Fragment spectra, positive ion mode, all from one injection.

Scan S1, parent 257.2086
[95.0850:10000] "C7H11+ loss of C8H18O3"; [97.1006:1377] "C7H13+ loss of C8H16O3"; [103.0747:2114] "C5H11O2+ loss of C10H18O"; [109.1005:7021] "C8H13+ loss of C7H16O3"; [117.0904:651] "C6H13O2+ loss of C9H16O"; [123.1160:1714] "C9H15+ loss of C6H14O3"; [165.1623:416] "C12H21+ loss of C3H8O3"; [183.1732:1292] "C12H23O+ loss of C3H6O2"; [201.1833:3855] "C12H25O2+ loss of C3H4O"; [257.2091:7100] "C15H29O3+ (precursor)"
Assignment: Probably MG 12:0, C15H30O4, as [M+H-H2O]+. Observed at 43.9 min.

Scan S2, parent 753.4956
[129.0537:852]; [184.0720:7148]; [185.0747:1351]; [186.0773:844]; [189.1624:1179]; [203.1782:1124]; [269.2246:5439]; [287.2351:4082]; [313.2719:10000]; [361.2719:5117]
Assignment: Low-mass fragments fit 129.0537 C6H9O3+. Formula: undetermined. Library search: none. Observed at 39.8 min.

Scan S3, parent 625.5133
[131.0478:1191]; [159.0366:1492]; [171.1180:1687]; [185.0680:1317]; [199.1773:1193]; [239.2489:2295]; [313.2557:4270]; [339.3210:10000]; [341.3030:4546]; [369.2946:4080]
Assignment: Ion formula C41H69O4+; adduct and structure open. This scan alone may not settle the call. Much of the strong signal is not assigned to this ion. Observed at 44.7 min.

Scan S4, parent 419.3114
[94.1159:359]; [149.0223:10000] "C8H5O3+"; [152.0696:1509]; [153.0541:936] "C8H9O3+"; [168.8622:335]; [181.0459:392]; [184.7904:405]; [277.9384:409]; [324.6899:388]
Assignment: C26H43O4+; most likely C26H42O4 as [M+H]+. No structure assigned. Likely class: Benzene and substituted derivatives. Observed at 40.1 min.
Structure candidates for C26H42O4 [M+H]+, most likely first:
Diisononyl phthalate, CC(C)CCCCCCOC(=O)c1ccccc1C(=O)OCCCCCCC(C)C (17%)
Octyl decyl phthalate, CCCCCCCCCCOC(=O)c1ccccc1C(=O)OCCCCCCCC (5%)
other (78%)

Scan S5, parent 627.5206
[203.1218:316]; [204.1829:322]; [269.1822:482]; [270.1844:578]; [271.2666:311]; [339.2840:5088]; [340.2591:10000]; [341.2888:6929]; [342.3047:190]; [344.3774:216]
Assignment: Best ion formula, uncertain: C41H69O4+. The selected precursor is its M+2 isotope peak. Observed at 43.2 min.

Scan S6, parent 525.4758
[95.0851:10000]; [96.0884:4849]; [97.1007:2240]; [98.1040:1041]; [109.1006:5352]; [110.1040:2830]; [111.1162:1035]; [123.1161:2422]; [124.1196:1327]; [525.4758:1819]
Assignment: Low-mass fragments fit 123.1161 C9H15+, 111.1162 C8H15+, 109.1006 C8H13+, 97.1007 C7H13+, 95.0851 C7H11+. Formula: undetermined. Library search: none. Observed at 40.0 min.

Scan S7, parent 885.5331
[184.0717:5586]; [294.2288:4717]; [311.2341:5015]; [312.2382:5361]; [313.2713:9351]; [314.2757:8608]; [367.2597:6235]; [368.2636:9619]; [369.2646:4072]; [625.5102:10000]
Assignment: Formula: undetermined. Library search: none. Observed at 40.2 min.

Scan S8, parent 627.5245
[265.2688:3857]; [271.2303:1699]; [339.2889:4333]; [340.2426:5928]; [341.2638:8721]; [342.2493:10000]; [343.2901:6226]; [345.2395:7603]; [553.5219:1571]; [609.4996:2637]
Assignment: Formula: undetermined. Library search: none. Observed at 45.3 min.

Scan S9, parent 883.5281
[293.1890:307]; [311.2091:452]; [313.3327:758]; [367.2603:1517]; [555.3203:181]; [623.5378:10000] "C42H71O3+"; [624.5220:241]; [641.5852:323]; [698.5485:1282]; [865.5691:175]
Assignment: Probably PI 38:6, C47H79O13P, as [M+H]+. This scan alone may not settle the call. Observed at 39.9 min.

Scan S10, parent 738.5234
[95.0851:641] "C7H11+"; [98.9835:530] "H4O4P+"; [109.1005:423] "C8H13+"; [121.1010:540] "C9H13+"; [155.0093:2349] "C3H8O5P+"; [184.0721:10000] "C5H15NO4P+"; [185.0755:524]; [211.0357:1068] "C6H12O6P+"; [266.2818:1228] "C18H36N+"; [375.2500:646] "C23H35O4+"
Assignment: Best ion formula, uncertain: C38H77NO10P+. This scan alone may not settle the call. Observed at 41.2 min.

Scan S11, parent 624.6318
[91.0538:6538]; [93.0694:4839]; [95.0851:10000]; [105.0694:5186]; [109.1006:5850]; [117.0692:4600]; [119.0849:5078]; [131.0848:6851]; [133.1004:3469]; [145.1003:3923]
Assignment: Low-mass fragments fit 145.1003 C11H13+, 133.1004 C10H13+, 131.0848 C10H11+, 119.0849 C9H11+, 117.0692 C9H9+, 109.1006 C8H13+, 105.0694 C8H9+, 95.0851 C7H11+, 93.0694 C7H9+, 91.0538 C7H7+. Commonly read as 91.0538 (benzyl or tropylium), though other structures fit. Formula: undetermined. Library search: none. Observed at 44.9 min.

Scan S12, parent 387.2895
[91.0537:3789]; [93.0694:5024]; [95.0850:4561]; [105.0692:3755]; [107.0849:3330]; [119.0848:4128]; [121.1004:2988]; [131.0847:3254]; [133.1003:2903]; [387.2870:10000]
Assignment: Formula candidates: C22H43O3S+ (100% of fragment height). Under C22H43O3S+: fragments: 133.1003 C10H13+, 131.0847 C10H11+, 121.1004 C9H13+, 119.0848 C9H11+, 107.0849 C8H11+, 105.0692 C8H9+, 95.0850 C7H11+, 93.0694 C7H9+, 91.0537 C7H7+. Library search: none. Observed at 40.8 min.

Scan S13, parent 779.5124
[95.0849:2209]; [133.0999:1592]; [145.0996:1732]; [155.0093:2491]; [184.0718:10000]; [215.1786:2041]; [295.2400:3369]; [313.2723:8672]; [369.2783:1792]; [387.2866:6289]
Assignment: Low-mass fragments fit 145.0996 C11H13+, 133.0999 C10H13+, 95.0849 C7H11+. Formula: undetermined. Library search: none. Observed at 41.2 min.

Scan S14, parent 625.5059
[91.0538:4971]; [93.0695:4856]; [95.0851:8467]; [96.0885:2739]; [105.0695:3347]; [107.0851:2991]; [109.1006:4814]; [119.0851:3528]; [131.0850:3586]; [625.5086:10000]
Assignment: Low-mass fragments fit 131.0850 C10H11+, 119.0851 C9H11+, 109.1006 C8H13+, 107.0851 C8H11+, 105.0695 C8H9+, 95.0851 C7H11+, 93.0695 C7H9+, 91.0538 C7H7+. Commonly read as 91.0538 (benzyl or tropylium), though other structures fit. Formula: undetermined. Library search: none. Observed at 40.1 min.

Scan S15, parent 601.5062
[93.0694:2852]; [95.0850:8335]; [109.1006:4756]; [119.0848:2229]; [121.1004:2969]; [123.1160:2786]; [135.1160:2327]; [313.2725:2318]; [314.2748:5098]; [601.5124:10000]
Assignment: Low-mass fragments fit 135.1160 C10H15+, 123.1160 C9H15+, 121.1004 C9H13+, 119.0848 C9H11+, 109.1006 C8H13+, 95.0850 C7H11+, 93.0694 C7H9+. Formula: undetermined. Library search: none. Observed at 43.4 min.

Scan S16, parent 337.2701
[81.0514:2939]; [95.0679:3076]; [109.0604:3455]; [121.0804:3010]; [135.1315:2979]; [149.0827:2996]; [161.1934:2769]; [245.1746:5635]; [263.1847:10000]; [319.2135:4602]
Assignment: Ion formula C21H37O3+; adduct and structure open. This scan alone may not settle the call. Much of the strong signal is not assigned to this ion. Observed at 40.1 min.

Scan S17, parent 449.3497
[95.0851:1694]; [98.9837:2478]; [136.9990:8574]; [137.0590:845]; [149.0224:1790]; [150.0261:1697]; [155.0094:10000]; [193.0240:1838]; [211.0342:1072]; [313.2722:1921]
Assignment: Low-mass fragments fit 95.0851 C7H11+. Formula: undetermined. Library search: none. Observed at 43.8 min.

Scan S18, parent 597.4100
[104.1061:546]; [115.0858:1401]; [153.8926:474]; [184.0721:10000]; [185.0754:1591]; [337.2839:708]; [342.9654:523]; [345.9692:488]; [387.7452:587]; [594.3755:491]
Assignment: Low-mass fragments fit 115.0858 C5H11N2O+, 104.1061 C5H14NO+. Formula: undetermined. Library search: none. Observed at 45.0 min.

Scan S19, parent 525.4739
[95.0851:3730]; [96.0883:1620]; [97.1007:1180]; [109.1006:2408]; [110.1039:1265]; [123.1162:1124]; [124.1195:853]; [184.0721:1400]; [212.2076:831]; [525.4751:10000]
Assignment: Low-mass fragments fit 123.1162 C9H15+, 109.1006 C8H13+, 97.1007 C7H13+, 95.0851 C7H11+. Formula: undetermined. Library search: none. Observed at 41.0 min.

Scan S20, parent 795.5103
[184.0723:1326] "C9H12O4+•"; [213.1621:1197] "C16H21+"; [269.2242:2340] "C20H29+"; [283.2407:1142] "C21H31+"; [293.2243:2705] "C22H29+"; [311.2350:6602] "C22H31O+"; [313.2718:10000] "C19H37O3+"; [367.2597:7681]; [385.2718:2257] "C25H37O3+"; [623.4996:4424]
Assignment: C44H76O10P+; most likely C44H77O11P as [M+H-H2O]+. No structure assigned. Likely class: Glycerophospholipids. Observed at 41.8 min.

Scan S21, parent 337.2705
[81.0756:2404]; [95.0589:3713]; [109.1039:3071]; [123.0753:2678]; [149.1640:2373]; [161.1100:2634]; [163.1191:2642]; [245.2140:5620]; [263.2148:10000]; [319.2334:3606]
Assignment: Ion formula C21H37O3+; adduct and structure open. This scan alone may not settle the call. Much of the strong signal is not assigned to this ion. Observed at 41.0 min.

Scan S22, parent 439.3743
[95.0851:10000] "C7H11+"; [97.1008:1565] "C7H13+"; [99.0801:155]; [109.1007:9658] "C8H13+"; [123.1163:2360] "C9H15+"; [165.1628:1461] "C12H21+"; [183.1733:7212] "C12H23O+"; [257.2108:105]; [439.3761:9624] "C27H51O4+ (precursor)"
Assignment: Best ion formula, uncertain: C27H51O4+. Likely class: Glycerolipids. Observed at 43.7 min.

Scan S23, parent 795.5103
[293.1741:429] "C17H25O4+"; [311.2525:476]; [313.1982:1130] "C17H29O5+"; [367.1945:1124]; [385.2564:243]; [449.2741:303]; [623.4932:10000]; [624.4460:443]; [641.5181:442]; [777.5081:246]
Assignment: C44H76O10P+; most likely C44H75O10P as [M+H]+. No structure assigned. Likely class: Glycerophospholipids. Observed at 41.8 min.

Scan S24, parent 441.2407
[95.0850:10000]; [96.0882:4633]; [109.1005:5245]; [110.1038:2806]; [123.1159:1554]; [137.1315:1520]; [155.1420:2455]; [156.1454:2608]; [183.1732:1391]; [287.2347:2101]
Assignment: Low-mass fragments fit 155.1420 C10H19O+, 137.1315 C10H17+, 123.1159 C9H15+, 109.1005 C8H13+, 95.0850 C7H11+. Formula: undetermined. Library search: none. Observed at 44.0 min.

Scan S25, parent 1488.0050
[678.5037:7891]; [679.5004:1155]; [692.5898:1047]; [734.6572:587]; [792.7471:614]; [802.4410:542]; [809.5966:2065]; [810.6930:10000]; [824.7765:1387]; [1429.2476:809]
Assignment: Best ion formula, uncertain: C75H135N14O16+. Much of the strong signal is not assigned to this ion. Observed at 44.8 min.

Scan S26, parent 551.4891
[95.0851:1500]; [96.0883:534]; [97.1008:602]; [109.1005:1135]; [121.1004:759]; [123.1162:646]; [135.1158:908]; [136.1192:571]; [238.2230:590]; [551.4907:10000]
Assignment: Low-mass fragments fit 135.1158 C10H15+, 123.1162 C9H15+, 121.1004 C9H13+, 109.1005 C8H13+, 97.1008 C7H13+, 95.0851 C7H11+. Formula candidates: C37H63N2O+ (55% of fragment height). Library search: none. Observed at 42.5 min.

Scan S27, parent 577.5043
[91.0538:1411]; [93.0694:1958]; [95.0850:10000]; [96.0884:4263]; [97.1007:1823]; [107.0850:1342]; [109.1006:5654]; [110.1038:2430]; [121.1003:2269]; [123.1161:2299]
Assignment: Low-mass fragments fit 123.1161 C9H15+, 121.1003 C9H13+, 109.1006 C8H13+, 107.0850 C8H11+, 97.1007 C7H13+, 95.0850 C7H11+, 93.0694 C7H9+, 91.0538 C7H7+. Formula: undetermined. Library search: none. Observed at 43.4 min.

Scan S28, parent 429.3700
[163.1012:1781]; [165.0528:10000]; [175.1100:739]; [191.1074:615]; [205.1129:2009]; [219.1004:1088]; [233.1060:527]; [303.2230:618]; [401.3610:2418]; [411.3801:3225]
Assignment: Ion formula C29H49O2+; adduct and structure open. This scan alone may not settle the call. Much of the strong signal is not assigned to this ion. Observed at 45.1 min.

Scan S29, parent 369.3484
[95.0850:715] "C7H11+"; [109.1003:646] "C8H13+"; [123.1161:549] "C9H15+"; [135.1158:1101] "C10H15+"; [147.1156:1071] "C11H15+"; [161.1311:1047] "C12H17+"; [243.2090:632] "C18H27+ loss of C9H18"; [259.2401:607] "C19H31+ loss of C8H14"; [327.0761:2815]; [369.3494:10000] "C27H45+ (precursor)"
Assignment: Ion formula C27H45+; adduct and structure open. Observed at 43.5 min.

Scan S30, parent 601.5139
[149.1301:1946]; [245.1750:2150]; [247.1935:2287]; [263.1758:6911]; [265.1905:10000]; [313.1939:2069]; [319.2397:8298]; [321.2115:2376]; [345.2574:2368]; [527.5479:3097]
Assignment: Best ion formula, uncertain: C39H69O4+. Much of the strong signal is not assigned to this ion. Observed at 45.4 min.

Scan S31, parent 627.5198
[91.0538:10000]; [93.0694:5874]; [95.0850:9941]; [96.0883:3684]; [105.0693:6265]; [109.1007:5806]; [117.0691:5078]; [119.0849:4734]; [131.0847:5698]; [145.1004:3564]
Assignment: Low-mass fragments fit 145.1004 C11H13+, 131.0847 C10H11+, 119.0849 C9H11+, 117.0691 C9H9+, 109.1007 C8H13+, 105.0693 C8H9+, 95.0850 C7H11+, 93.0694 C7H9+, 91.0538 C7H7+. Commonly read as 91.0538 (benzyl or tropylium), though other structures fit. Formula: undetermined. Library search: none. Observed at 44.2 min.

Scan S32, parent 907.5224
[282.9462:2218] "C6H4O11P+"; [339.2428:169]; [577.2460:136]; [602.6772:195]; [625.4884:1132]; [647.5099:10000]; [648.4238:455]; [665.5585:310]; [763.4559:126]; [889.5106:603]
Assignment: C47H81NaO13P+; most likely C47H81O13P as [M+Na]+. No structure assigned. Likely class: Glycerophospholipids. This scan alone may not settle the call. Observed at 42.7 min.

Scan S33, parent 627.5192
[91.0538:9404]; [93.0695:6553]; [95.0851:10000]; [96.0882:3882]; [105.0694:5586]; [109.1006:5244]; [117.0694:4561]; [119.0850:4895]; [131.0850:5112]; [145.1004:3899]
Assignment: Low-mass fragments fit 145.1004 C11H13+, 131.0850 C10H11+, 119.0850 C9H11+, 117.0694 C9H9+, 109.1006 C8H13+, 105.0694 C8H9+, 95.0851 C7H11+, 93.0695 C7H9+, 91.0538 C7H7+. Commonly read as 91.0538 (benzyl or tropylium), though other structures fit. Formula: undetermined. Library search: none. Observed at 42.1 min.

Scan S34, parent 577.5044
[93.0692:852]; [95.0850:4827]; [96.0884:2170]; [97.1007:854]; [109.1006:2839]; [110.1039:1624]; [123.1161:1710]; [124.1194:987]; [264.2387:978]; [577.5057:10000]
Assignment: Low-mass fragments fit 123.1161 C9H15+, 109.1006 C8H13+, 97.1007 C7H13+, 95.0850 C7H11+, 93.0692 C7H9+. Formula: undetermined. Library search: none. Observed at 44.4 min.

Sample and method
Organism: Mus musculus
Material: lung
Method: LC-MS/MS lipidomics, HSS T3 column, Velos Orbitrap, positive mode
Strain: C57BL/6J
Study: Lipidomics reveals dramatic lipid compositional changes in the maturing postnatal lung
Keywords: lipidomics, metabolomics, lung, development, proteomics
